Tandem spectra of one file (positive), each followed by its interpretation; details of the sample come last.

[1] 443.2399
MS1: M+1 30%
• 443.2395/100 <precursor>
• 425.2299/1
• 402.2518/2
• 381.3545/1
• 371.2350/1
• 371.1823/13 <C20H28NaO5+ (C4H8O lost)>
• 331.1143/9
• 306.8937/1
• 301.1403/19 <C16H22NaO4+>
• 260.8877/1
• 259.0569/2
• 238.9061/1
• 226.9500/1
• 220.9342/1
• 215.7991/1
• 189.0156/4 <C8H6NaO4+>
• 183.0987/3 <C8H16NaO3+>
• 172.1152/1
• 171.0049/2
• 165.0888/1
• 158.9637/1
• 143.1066/1
• 90.9769/3
Result: Ion C24H36NaO6+, likely [M+Na]+ of C24H36O6; structure open. Class: Benzene and substituted derivatives. (p = 0.89). Observed at 1.6 min. Collision energy 25.

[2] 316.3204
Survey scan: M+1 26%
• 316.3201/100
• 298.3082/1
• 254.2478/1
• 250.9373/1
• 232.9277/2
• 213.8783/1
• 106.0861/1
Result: The ion is C19H42NO2+. Observed at 1.6 min. Collision energy 25.

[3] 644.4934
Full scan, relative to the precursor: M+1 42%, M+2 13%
• 644.4941/7 <precursor>
• 585.3140/3
• 512.3376/3
• 461.3209/4
• 459.2796/36 <C20H43O11+>
• 415.2519/5
• 371.2293/3
• 283.1746/4
• 239.1477/2
• 221.1378/7 <C10H21O5+>
• 214.1044/2
• 177.1118/39 <C8H17O4+>
• 175.0967/3
• 133.0858/100 <C6H13O3+>
• 131.0703/3
• 130.0867/2
• 107.0707/2
• 104.1072/3
• 89.0600/94 <C4H9O2+>
• 87.0445/8 <C4H7O2+>
Result: Ion C32H70NO11+, likely [M+NH4]+ of C32H66O11; structure open. Class: Organooxygen compounds. (p = 0.90). Observed at 1.7 min. Collision energy 25.
Structure candidates for C32H66O11 [M+NH4]+, most likely first: CCCCCCCCCCCCOCCOCCOCCOCCOCCOCCOCCOCCOCCOCCO (0.37) | CC(C)CC(C)CC(CC(C)C)OCCOCCOCCOCCOCCOCCOCCOCCOCCOCCO (0.06) | CCCCCCCCCCC(C)OCCOCCOCCOCCOCCOCCOCCOCCOCCOCCO (in silico) (0.04) | something else (0.53)

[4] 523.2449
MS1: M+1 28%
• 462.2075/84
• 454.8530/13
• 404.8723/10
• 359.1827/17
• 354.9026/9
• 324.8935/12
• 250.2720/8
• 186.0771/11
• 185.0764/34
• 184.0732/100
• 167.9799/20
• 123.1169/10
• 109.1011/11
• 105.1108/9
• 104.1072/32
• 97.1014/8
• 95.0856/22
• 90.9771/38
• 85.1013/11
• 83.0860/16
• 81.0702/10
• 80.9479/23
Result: Small ions: 123.1169 C9H15+, 109.1011 C8H13+, 104.1072 C5H14NO+, 97.1014 C7H13+, 95.0856 C7H11+, 85.1013 C6H13+, 83.0860 C6H11+, 81.0702 C6H9+. Possible markers: 104.1072 (choline). No formula scored well. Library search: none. Observed at 1.7 min. Collision energy 25.

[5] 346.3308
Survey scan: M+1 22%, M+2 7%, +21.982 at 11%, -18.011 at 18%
• 346.3310/100 <precursor>
• 328.3214/1 <C20H42NO2+ (H2O lost)>
• 285.2982/1
• 284.2941/11 <C18H38NO+ (C2H6O2 lost)>
• 284.2581/1 <C17H34NO2+ (C3H10O lost)>
• 278.8925/2
• 220.9342/1
• 164.9204/1
• 90.9769/2
• 80.9483/5
Result: [M+H]+ of C20H43NO3; a weak lead is 2-[2-(2-hydroxyethoxy)ethyl-tetradecylamino]ethanol, CCCCCCCCCCCCCCN(CCO)CCOCCO or something close to it. (p = 0.68). Observed at 1.7 min. Collision energy 25.
Structure candidates for C20H43NO3 [M+H]+, most likely first: 2-[2-(2-hydroxyethoxy)ethyl-tetradecylamino]ethanol, CCCCCCCCCCCCCCN(CCO)CCOCCO (0.68) | something else (0.32)

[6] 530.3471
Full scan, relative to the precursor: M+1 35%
• 485.2868/6
• 471.2477/40
• 389.2628/4
• 337.1997/5
• 325.2727/3
• 189.1117/28 <C9H17O4+>
• 171.1013/28 <C9H15O3+>
• 153.0909/11 <C9H13O2+>
• 149.0959/22 <C10H13O+>
• 147.0803/4 <C10H11O+>
• 146.9816/6
• 133.1010/100 <C10H13+>
• 129.0916/2
• 127.0753/3
• 125.0960/2
• 111.0805/6 <C7H11O+>
• 109.0648/2
• 105.0701/11 <C8H9+>
• 104.1072/32
• 103.0391/6 <C4H7O3+>
• 91.0547/3
• 86.0968/5
• 85.0652/6 <C5H9O+>
Result: The ion is C31H48NO6+. A better scan would help confirm this. (p = 0.90). Observed at 1.7 min. Collision energy 25.

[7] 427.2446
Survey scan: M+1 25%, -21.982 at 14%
• 427.2447/100 <precursor>
• 386.2459/1
• 317.1357/6 <C16H22NaO5+>
• 315.1206/2 <C16H20NaO5+>
• 301.1410/2 <C16H22NaO4+>
• 299.1248/15 <C16H20NaO4+>
• 232.9272/1
• 220.9340/1
• 189.0157/5 <C8H6NaO4+>
• 171.0052/3
• 169.1195/2 <C8H18NaO2+>
• 167.1035/1 <C8H16NaO2+>
• 90.9770/2
• 80.9481/1
Result: Ion C24H36NaO5+, likely [M+Na]+ of C24H36O5; structure open. (p = 0.78). Observed at 1.7 min. Collision energy 25.

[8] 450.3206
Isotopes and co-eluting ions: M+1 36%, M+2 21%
• 382.8506/4
• 347.0405/4
• 324.8917/5
• 320.2546/9
• 314.8458/11
• 278.2358/4
• 277.1418/9
• 216.9210/7
• 211.0869/7
• 167.9593/4
• 167.0336/76 <C8H7O4+>
• 149.0230/100 <C8H5O3+>
• 129.1275/37 <C8H17O+>
• 127.1123/8 <C8H15O+>
• 111.1170/89 <C8H15+>
• 109.1012/26 <C8H13+>
• 99.1228/4
• 95.0855/6 <C7H11+>
• 90.9771/12
• 85.0289/22 <C4H5O2+>
• 81.0702/6 <C6H9+>
• 80.9483/16
Result: Ion C26H44NO5+, likely [M+NH4]+ of C26H40O5; structure open. (p = 0.89). Observed at 1.7 min. Collision energy 25.

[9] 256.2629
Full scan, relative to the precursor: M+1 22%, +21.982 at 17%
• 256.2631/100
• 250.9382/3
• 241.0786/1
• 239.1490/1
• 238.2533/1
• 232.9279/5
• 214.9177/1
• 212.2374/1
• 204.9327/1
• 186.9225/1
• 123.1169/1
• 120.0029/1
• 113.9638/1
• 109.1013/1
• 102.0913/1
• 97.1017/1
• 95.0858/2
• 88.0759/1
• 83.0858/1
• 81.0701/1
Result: Tentative composition C16H34NO+. This spectrum alone may not be enough to confirm it. Observed at 1.7 min. Collision energy 25.

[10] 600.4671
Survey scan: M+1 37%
• 600.4677/5 <precursor>
• 554.2622/5
• 489.2366/7
• 415.2529/39 <C18H39O10+>
• 371.2266/5
• 350.8923/2
• 327.2008/4
• 283.1754/3
• 221.1382/6 <C10H21O5+>
• 184.0729/7
• 177.1118/36 <C8H17O4+>
• 167.9796/3
• 133.0858/100 <C6H13O3+>
• 131.0701/3
• 117.0911/2
• 107.0704/2
• 90.9770/3
• 89.0601/90 <C4H9O2+>
• 87.0444/5 <C4H7O2+>
Result: [M+NH4]+ of C30H62O10; probably Polidocanol, CCCCCCCCCCCCOCCOCCOCCOCCOCCOCCOCCOCCOCCO or a near isomer. Class: Organooxygen compounds. (p = 0.71). Observed at 1.7 min. Collision energy 25.
Structure candidates for C30H62O10 [M+NH4]+, most likely first: Polidocanol, CCCCCCCCCCCCOCCOCCOCCOCCOCCOCCOCCOCCOCCO (0.71) | something else (0.29)

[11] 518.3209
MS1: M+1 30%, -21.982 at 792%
• 518.3209/59 <precursor>
• 459.2475/100 <C21H41NaO7P+ (C3H9N lost)>
• 335.2550/3
• 313.2730/51 <C19H37O3+>
• 146.9815/90 <C2H5NaO4P+>
• 104.1071/5 <C5H14NO+>
• 86.0968/21 <C5H12N+>
Result: A weak lead: LPC 16:0, C24H50NO7P, [M+Na]+. (p = 0.64). Observed at 1.7 min. Collision energy 25.

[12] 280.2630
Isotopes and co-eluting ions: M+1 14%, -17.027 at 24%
• 280.2629/100 <precursor>
• 263.2367/23 <C18H31O+ (NH3 lost)>
• 245.2262/17 <C18H29+ (H2O + NH3 lost)>
• 234.9615/2
• 221.2251/2
• 216.9509/3
• 189.1635/2
• 179.1791/3 <C13H23+>
• 175.1476/3
• 165.1635/3 <C12H21+>
• 163.1477/3 <C12H19+>
• 161.1320/3
• 151.1479/3 <C11H19+>
• 150.0267/4
• 149.1324/3 <C11H17+>
• 149.0231/4
• 147.1168/3 <C11H15+>
• 137.1322/2 <C10H17+>
• 135.1167/3 <C10H15+>
• 133.1012/3 <C10H13+>
• 128.1067/2 <C7H14NO+>
• 123.1170/4 <C9H15+>
• 121.1011/3 <C9H13+>
• 119.0855/2 <C9H11+>
• 114.0915/3 <C6H12NO+>
• 111.0806/2 <C7H11O+>
• 109.1014/6 <C8H13+>
• 107.0855/2 <C8H11+>
• 100.0759/2 <C5H10NO+>
• 97.1015/4 <C7H13+>
• 95.0858/8 <C7H11+>
• 90.9770/4
• 83.0860/4 <C6H11+>
• 82.9453/9
• 81.0703/6 <C6H9+>
• 80.9482/2
Result: Probably FA 18:2 amide, C18H33NO, as [M+H]+. (p = 0.83). Observed at 1.7 min. Collision energy 25.

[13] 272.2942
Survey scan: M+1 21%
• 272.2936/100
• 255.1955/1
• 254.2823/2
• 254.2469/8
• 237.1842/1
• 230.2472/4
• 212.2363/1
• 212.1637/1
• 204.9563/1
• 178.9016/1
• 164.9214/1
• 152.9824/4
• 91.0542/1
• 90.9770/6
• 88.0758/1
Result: The ion is C17H38NO+. A better scan would help confirm this. Observed at 1.7 min. Collision energy 25.

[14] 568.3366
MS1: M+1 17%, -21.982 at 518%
• 568.3379/39 <precursor>
• 550.3282/4
• 509.2632/100 <C25H43NaO7P+ (C3H9N lost)>
• 481.2296/7
• 463.2207/3
• 438.2050/2
• 385.2729/4
• 363.2898/4 <C23H39O3+>
• 213.9547/3
• 184.0730/45
• 146.9816/17 <C2H5NaO4P+>
• 104.1072/99 <C5H14NO+>
• 90.9771/2
• 86.0968/13 <C5H12N+>
• 80.9483/2
Result: Ion C28H52NNaO7P+, likely [M+Na]+ of C28H52NO7P; structure open. Class: Glycerophospholipids. (p = 0.76). Observed at 1.7 min. Collision energy 25.

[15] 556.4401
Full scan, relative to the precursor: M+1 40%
• 556.4430/5 <precursor>
• 488.3105/3
• 464.2242/3
• 429.2369/5
• 415.2837/40
• 371.2268/61 <C16H35O9+>
• 339.2899/2
• 327.2025/6 <C14H31O8+>
• 283.1732/7
• 239.1498/3
• 221.1384/5 <C10H21O5+>
• 214.1359/2
• 177.1118/39 <C8H17O4+>
• 175.0959/2
• 133.0858/100 <C6H13O3+>
• 131.0703/3
• 90.9769/3
• 89.0600/87 <C4H9O2+>
• 87.0444/4
• 85.1016/3
Result: [M+NH4]+ of C28H58O9; probably Octaethylene glycol monododecyl ether, CCCCCCCCCCCCOCCOCCOCCOCCOCCOCCOCCOCCO or a near isomer. Class: Organooxygen compounds. (p = 0.72). Observed at 1.7 min. Collision energy 25.
Structure candidates for C28H58O9 [M+NH4]+, most likely first: Octaethylene glycol monododecyl ether, CCCCCCCCCCCCOCCOCCOCCOCCOCCOCCOCCOCCO (0.72) | something else (0.28)

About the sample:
Species: Homo sapiens
Mass spectrometer: ABI Sciex 6600 TripleTOF
Study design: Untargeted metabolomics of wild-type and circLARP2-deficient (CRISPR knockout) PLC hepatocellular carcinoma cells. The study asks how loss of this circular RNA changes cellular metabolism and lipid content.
Genotype: wild type
Strain: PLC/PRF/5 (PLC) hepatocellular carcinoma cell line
Material: Cultured cells
Sample: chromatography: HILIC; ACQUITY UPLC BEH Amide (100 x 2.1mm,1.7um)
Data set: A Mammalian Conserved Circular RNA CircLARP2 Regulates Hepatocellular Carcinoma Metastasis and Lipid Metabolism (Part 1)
